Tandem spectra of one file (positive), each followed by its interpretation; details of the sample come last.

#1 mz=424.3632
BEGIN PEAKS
(57.071, 29)
(85.024, 25)
(87.044, 22)
(89.060, 848)
(133.086, 497)
(177.112, 57)
(239.149, 999) C10H23O6+ (loss of C12H27N)
END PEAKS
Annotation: [M+NH4]+ of C22H46O6; probably Laureth-5, CCCCCCCCCCCCOCCOCCOCCOCCOCCO or a near isomer. Likely class: Organooxygen compounds. Estimated probability 0.77. Retention 444 s.
Chance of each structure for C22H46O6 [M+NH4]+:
0.48 Laureth-5, CCCCCCCCCCCCOCCOCCOCCOCCOCCO
0.17 CCCCCCCCCCC(C)OCCOCCOCCOCCOCCO
0.09 CCCCCCCCCC(CC)OCCOCCOCCOCCOCCO
0.04 CCCCCCCC(CCCC)OCCOCCOCCOCCOCCO
0.22 none of these

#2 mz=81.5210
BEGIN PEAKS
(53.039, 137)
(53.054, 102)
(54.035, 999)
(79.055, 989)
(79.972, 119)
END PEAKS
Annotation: Not annotated. Retention 477 s.

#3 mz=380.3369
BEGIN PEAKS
(56.966, 71)
(57.070, 462) C4H9+
(69.070, 66) C5H9+
(71.086, 265) C5H11+
(89.060, 999)
(126.095, 56)
(133.086, 318)
(177.112, 99)
(179.864, 64)
(195.123, 664) C8H19O5+ (loss of C12H27N)
(264.268, 83) C18H34N+ (loss of C2H12O5)
(363.310, 764) C20H43O5+ (loss of NH3)
END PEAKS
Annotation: [M+NH4]+ of C20H42O5; probably 3,6,9,12-Tetraoxatetracosan-1-ol, CCCCCCCCCCCCOCCOCCOCCOCCO or a near isomer. Likely class: Organooxygen compounds. Estimated probability 0.76. Retention 452 s.
Chance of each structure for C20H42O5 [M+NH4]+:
0.76 3,6,9,12-Tetraoxatetracosan-1-ol, CCCCCCCCCCCCOCCOCCOCCOCCO
0.05 2-[2-[2-[2-(5-methylundecoxy)ethoxy]ethoxy]ethoxy]ethanol, CCCCCCC(C)CCCCOCCOCCOCCOCCO
0.19 none of these

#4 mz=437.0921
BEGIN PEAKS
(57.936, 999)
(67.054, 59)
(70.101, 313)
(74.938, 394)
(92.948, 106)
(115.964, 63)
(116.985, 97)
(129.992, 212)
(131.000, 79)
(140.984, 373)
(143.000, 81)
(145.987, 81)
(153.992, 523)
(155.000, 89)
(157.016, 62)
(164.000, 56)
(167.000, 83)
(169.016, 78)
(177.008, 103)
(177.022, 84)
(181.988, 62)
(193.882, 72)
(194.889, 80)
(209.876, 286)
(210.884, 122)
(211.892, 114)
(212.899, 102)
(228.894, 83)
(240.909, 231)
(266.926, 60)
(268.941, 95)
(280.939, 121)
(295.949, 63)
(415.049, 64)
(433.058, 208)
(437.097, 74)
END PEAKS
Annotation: Reads as inorganic or metal-containing ion. Estimated probability 0.80. Retention 493 s.

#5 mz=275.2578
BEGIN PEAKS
(57.071, 999) C4H9+
(70.042, 157)
(71.086, 347) C5H11+
(84.960, 330)
(89.060, 388)
(93.070, 151) C7H9+ (loss of C9H26O3)
(95.086, 203) C7H11+ (loss of C9H24O3)
(97.065, 324) C6H9O+ (loss of C10H26O2)
(105.071, 182)
(107.070, 384) C4H11O3+ (loss of C12H24)
(191.235, 177)
(218.088, 162)
(257.318, 178)
END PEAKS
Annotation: [M+H]+ of C16H34O3; a weak lead is 2-(2-dodecoxyethoxy)ethanol, CCCCCCCCCCCCOCCOCCO or something close to it. Likely class: Organooxygen compounds. Estimated probability 0.69. Retention 453 s.
Chance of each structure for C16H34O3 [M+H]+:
0.69 2-(2-dodecoxyethoxy)ethanol, CCCCCCCCCCCCOCCOCCO
0.31 none of these

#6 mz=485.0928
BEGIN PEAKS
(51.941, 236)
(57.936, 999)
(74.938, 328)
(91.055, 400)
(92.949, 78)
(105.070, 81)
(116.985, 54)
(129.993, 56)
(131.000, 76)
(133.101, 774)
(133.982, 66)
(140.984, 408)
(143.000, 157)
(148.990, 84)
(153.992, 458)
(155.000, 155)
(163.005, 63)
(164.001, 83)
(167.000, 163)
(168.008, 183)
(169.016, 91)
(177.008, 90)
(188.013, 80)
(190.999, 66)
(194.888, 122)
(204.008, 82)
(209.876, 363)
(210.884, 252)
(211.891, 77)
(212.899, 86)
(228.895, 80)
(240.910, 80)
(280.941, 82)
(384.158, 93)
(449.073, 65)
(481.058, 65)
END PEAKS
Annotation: Small ions: 133.101 C10H13+, 105.070 C8H9+, 91.055 C7H7+. Often a marker: 91.055 (benzyl or tropylium); isomers are possible. Retention 484 s.

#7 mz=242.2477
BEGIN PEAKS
(55.055, 26) C4H7+ (loss of C11H25NO)
(56.050, 25) C3H6N+ (loss of C12H26O)
(57.034, 9)
(57.071, 106) C4H9+ (loss of C11H23NO)
(60.045, 57) C2H6NO+ (loss of C13H26)
(67.055, 27) C5H7+ (loss of C10H25NO)
(69.070, 31) C5H9+ (loss of C10H23NO)
(71.050, 13) C4H7O+ (loss of C11H25N)
(71.086, 35) C5H11+ (loss of C10H21NO)
(72.045, 8)
(72.938, 6)
(74.061, 242) C3H8NO+ (loss of C12H24)
(81.070, 25) C6H9+ (loss of C9H23NO)
(83.086, 9)
(85.065, 8)
(85.102, 26) C6H13+ (loss of C9H19NO)
(95.086, 27) C7H11+ (loss of C8H21NO)
(109.102, 14) C8H13+ (loss of C7H19NO)
(113.096, 10)
(130.932, 7)
(168.921, 8)
(177.956, 10)
(183.174, 29) C12H23O+ (loss of C3H9N)
(200.237, 34) C13H30N+ (loss of C2H2O)
(201.240, 10)
(214.216, 280) C13H28NO+ (loss of C2H4)
(218.984, 9)
(222.897, 6)
(224.201, 11)
(242.248, 999) C15H32NO+ (precursor)
END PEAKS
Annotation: C15H32NO+; most likely C15H31NO as [M+H]+. No structure assigned. Estimated probability 0.89. Retention 438 s.

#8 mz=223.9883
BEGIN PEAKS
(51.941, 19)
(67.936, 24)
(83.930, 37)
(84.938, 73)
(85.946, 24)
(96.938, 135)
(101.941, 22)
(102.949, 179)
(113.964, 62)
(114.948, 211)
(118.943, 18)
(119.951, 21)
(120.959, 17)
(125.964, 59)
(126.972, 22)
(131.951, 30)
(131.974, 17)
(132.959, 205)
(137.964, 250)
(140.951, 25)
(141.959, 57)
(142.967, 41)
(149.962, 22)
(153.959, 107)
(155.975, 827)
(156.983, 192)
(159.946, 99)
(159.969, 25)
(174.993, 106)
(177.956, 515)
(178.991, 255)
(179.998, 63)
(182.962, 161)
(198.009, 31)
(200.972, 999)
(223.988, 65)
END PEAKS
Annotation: Reads as inorganic or metal-containing ion. Estimated probability 0.80. Retention 478 s.

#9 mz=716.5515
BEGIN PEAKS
(86.097, 78)
(87.044, 161) C4H7O2+
(89.060, 999) C4H9O2+
(107.071, 19)
(125.000, 37)
(130.086, 23)
(131.070, 35)
(133.086, 654) C6H13O3+
(175.096, 28)
(177.112, 236) C8H17O4+
(184.073, 185) C9H12O4+•
(185.143, 15)
(221.138, 39)
(309.192, 20)
(385.310, 18)
(415.256, 22)
(459.278, 21)
(503.305, 236) C22H47O12+
END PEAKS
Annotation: C36H78NO12+; most likely C36H74O12 as [M+NH4]+. No structure assigned. Likely class: Organooxygen compounds. Estimated probability 0.76. Retention 479 s.
Chance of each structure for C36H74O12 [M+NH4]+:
0.46 CCCCCCCCCCCCCCOCCOCCOCCOCCOCCOCCOCCOCCOCCOCCOCCO
0.54 none of these

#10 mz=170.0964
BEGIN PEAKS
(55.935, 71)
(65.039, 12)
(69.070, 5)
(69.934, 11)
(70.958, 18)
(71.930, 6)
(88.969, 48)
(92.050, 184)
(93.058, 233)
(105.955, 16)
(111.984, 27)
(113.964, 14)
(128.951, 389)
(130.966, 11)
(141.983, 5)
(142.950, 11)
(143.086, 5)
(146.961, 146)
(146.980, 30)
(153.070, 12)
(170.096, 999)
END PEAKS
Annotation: Composition C12H12N+; not identified further. Retention 436 s.

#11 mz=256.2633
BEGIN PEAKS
(55.055, 21) C4H7+
(57.071, 145) C4H9+ (loss of C12H25NO)
(60.045, 43) C2H6NO+ (loss of C14H28)
(64.010, 18)
(67.055, 26) C5H7+ (loss of C11H27NO)
(69.070, 24) C5H9+ (loss of C11H25NO)
(71.086, 36) C5H11+ (loss of C11H23NO)
(74.061, 19) C3H8NO+ (loss of C13H26)
(81.070, 28) C6H9+ (loss of C10H25NO)
(83.086, 29) C6H11+ (loss of C10H23NO)
(88.076, 71) C4H10NO+ (loss of C12H24)
(89.060, 91)
(95.086, 45) C7H11+ (loss of C9H23NO)
(102.091, 23) C5H12NO+ (loss of C11H22)
(109.101, 38) C8H13+ (loss of C8H21NO)
(130.902, 18)
(133.086, 83)
(137.954, 18)
(158.927, 22)
(196.142, 24)
(214.216, 30)
(215.220, 32)
(232.928, 30)
(239.147, 160)
(256.263, 999) C16H34NO+ (precursor)
END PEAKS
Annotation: [M+H]+ of C16H33NO; a weak lead is Palmitamide, CCCCCCCCCCCCCCCC(N)=O or something close to it. Likely class: Fatty Acyls. Estimated probability 0.58. Retention 448 s.
Chance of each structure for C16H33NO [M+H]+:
0.58 Palmitamide, CCCCCCCCCCCCCCCC(N)=O
0.42 none of these

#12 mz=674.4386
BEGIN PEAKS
(60.081, 61) C3H10N+
(71.073, 18)
(86.097, 301) C5H12N+
(98.984, 44) H4O4P+
(104.107, 37)
(125.000, 217) C2H6O4P+
(184.073, 999) C5H15NO4P+
(674.432, 33)
END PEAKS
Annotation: Best ion formula, uncertain: C35H65NO9P+. Likely class: Glycerophospholipids. Estimated probability 0.90. Retention 441 s.

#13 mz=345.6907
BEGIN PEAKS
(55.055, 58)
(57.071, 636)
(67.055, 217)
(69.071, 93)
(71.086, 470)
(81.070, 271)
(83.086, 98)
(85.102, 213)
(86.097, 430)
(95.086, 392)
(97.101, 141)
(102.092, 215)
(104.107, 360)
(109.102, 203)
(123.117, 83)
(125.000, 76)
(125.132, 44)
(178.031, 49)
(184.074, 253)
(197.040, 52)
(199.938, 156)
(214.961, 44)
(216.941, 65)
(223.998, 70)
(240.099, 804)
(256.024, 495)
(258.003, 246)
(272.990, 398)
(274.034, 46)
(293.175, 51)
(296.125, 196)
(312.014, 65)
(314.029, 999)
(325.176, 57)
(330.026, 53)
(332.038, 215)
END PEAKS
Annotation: Small ions: 123.117 C9H15+, 109.102 C8H13+, 104.107 C5H14NO+, 102.092 C5H12NO+, 97.101 C7H13+, 95.086 C7H11+, 86.097 C5H12N+, 85.102 C6H13+, 83.086 C6H11+, 81.070 C6H9+, 71.086 C5H11+, 69.071 C5H9+, 67.055 C5H7+, 57.071 C4H9+, 55.055 C4H7+. Often a marker: 104.107 (choline); isomers are possible. Retention 471 s.

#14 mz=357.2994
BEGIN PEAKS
(55.055, 505) C4H7+
(57.034, 124) C3H5O+
(57.071, 355) C4H9+
(67.055, 633) C5H7+
(69.070, 900) C5H9+
(71.086, 259) C5H11+
(74.938, 155)
(79.055, 346) C6H7+
(81.070, 798) C6H9+
(83.086, 615) C6H11+
(85.102, 83) C6H13+
(93.070, 479) C7H9+
(95.086, 902) C7H11+
(97.065, 226) C6H9O+
(97.101, 437) C7H13+
(107.086, 378) C8H11+
(109.101, 471) C8H13+
(111.081, 59) C7H11O+
(111.117, 129) C8H15+
(115.964, 516)
(121.101, 768) C9H13+
(123.117, 78) C9H15+
(125.096, 59) C8H13O+
(133.975, 57)
(135.117, 527) C10H15+
(139.112, 71) C9H15O+
(149.132, 307) C11H17+
(151.148, 72) C11H19+
(156.991, 135)
(163.148, 79) C12H19+ (loss of C9H22O4)
(165.164, 70) C12H21+ (loss of C9H20O4)
(247.242, 891) C18H31+ (loss of C3H10O4)
(265.252, 999) C18H33O+ (loss of C3H8O3)
(283.263, 72) C18H35O2+ (loss of C3H6O2)
(339.288, 727)
(357.297, 67) C21H41O4+ (precursor)
END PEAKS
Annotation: A weak lead: MG 18:1, C21H40O4, [M+H]+. Estimated probability 0.50. Retention 491 s.

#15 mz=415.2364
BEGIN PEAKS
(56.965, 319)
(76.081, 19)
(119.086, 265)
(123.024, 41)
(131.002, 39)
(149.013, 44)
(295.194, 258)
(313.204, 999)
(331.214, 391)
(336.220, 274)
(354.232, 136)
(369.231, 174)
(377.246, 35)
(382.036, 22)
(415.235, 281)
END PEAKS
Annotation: Precursor loses CH2O2 to 369.231. Small ions: 119.086 C9H11+. Retention 482 s.

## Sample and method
Instrument: Q Exactive
Method: polar C18, positive mode, Q Exactive
Run type: pooled QC
Project: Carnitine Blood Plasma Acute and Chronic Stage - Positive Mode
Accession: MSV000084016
